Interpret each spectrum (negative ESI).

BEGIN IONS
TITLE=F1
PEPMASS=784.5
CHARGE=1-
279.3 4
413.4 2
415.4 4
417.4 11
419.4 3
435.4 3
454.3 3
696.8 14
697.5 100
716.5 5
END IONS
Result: Tentative composition C42H75NO10P-. This scan alone may not settle the call. Eluted at 83.8 min. Energy setting: 35.

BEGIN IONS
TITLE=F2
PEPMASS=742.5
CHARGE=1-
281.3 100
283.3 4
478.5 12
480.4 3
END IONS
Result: Tentative composition C41H77NO8P-. This scan alone may not settle the call. Eluted at 84.1 min. Energy setting: 35.

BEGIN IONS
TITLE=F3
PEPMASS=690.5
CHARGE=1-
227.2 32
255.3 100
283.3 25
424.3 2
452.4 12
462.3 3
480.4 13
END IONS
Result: Tentatively the lipid PE 32:0 (C37H74NO8P, [M-H]-). This scan alone may not settle the call. Estimated probability 0.57. Eluted at 83.8 min. Energy setting: 35.

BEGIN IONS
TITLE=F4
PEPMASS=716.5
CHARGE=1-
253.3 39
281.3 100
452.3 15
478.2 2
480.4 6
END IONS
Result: Tentatively the lipid PE 34:1 (C39H76NO8P, [M-H]-). Estimated probability 0.55. Eluted at 84.0 min. Energy setting: 35.

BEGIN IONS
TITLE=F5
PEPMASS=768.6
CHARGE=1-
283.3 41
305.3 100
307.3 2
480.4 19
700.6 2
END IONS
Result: Ion C43H79NO8P-, likely [M-H]- of C43H80NO8P; structure open. This scan alone may not settle the call. Estimated probability 0.70. Eluted at 83.7 min. Energy setting: 35.

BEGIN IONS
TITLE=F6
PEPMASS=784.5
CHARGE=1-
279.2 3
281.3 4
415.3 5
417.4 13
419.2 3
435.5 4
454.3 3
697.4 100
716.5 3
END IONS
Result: Tentative composition C42H75NO10P-. This scan alone may not settle the call. Eluted at 83.7 min. Energy setting: 35.

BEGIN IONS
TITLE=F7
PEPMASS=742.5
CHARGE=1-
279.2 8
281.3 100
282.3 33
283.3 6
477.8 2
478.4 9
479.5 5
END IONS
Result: Tentative composition C41H77NO8P-. This scan alone may not settle the call. Eluted at 83.9 min. Energy setting: 35.

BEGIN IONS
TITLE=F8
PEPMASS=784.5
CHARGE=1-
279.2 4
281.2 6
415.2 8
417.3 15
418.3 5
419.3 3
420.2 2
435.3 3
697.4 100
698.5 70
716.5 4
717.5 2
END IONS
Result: Tentative composition C42H75NO10P-. This scan alone may not settle the call. Eluted at 84.0 min. Energy setting: 35.

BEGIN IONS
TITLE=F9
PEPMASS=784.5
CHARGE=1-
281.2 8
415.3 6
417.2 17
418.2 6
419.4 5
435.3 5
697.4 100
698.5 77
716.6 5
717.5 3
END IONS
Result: Tentative composition C42H75NO10P-. This scan alone may not settle the call. Estimated probability 0.76. Eluted at 84.1 min. Energy setting: 35.

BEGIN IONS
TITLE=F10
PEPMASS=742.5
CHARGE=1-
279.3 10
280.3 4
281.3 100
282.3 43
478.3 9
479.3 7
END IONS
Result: Tentative composition C41H77NO8P-. This scan alone may not settle the call. Estimated probability 0.77. Eluted at 84.0 min. Energy setting: 35.

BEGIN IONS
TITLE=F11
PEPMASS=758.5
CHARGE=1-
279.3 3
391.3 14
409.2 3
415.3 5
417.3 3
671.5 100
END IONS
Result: Tentative composition C38H74NNaO10P-. Another ion of the same compound would help confirm this. Eluted at 83.8 min. Energy setting: 35.

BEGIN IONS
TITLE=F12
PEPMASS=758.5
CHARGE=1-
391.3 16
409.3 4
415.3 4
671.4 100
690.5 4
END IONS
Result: Tentative composition C38H74NNaO10P-. Another ion of the same compound would help confirm this. Estimated probability 0.60. Eluted at 84.1 min. Energy setting: 35.

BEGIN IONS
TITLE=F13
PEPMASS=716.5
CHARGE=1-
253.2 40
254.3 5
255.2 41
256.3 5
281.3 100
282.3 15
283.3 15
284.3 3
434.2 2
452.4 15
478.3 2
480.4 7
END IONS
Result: Tentatively the lipid PE 34:1 (C39H76NO8P, [M-H]-). Estimated probability 0.68. Eluted at 83.9 min. Energy setting: 35.

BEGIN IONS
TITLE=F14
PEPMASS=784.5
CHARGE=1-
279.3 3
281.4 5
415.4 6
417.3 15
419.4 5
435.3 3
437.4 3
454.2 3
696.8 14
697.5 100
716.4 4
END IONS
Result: Tentative composition C42H75NO10P-. This scan alone may not settle the call. Eluted at 83.8 min. Energy setting: 35.

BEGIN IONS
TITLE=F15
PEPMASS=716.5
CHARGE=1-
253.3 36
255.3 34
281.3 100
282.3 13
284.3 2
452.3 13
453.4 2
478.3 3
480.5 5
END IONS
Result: Tentative composition C39H75NO8P-. This scan alone may not settle the call. Eluted at 83.8 min. Energy setting: 35.

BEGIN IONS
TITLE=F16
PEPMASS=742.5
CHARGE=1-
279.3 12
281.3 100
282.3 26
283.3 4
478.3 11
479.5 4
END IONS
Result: Tentative composition C41H77NO8P-. Eluted at 83.9 min. Energy setting: 35.

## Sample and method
Listed for the study as a whole: food metagenome, blank sample
Mass spectrometer: LTQ-FT (Thermo Fisher Scientific)
Run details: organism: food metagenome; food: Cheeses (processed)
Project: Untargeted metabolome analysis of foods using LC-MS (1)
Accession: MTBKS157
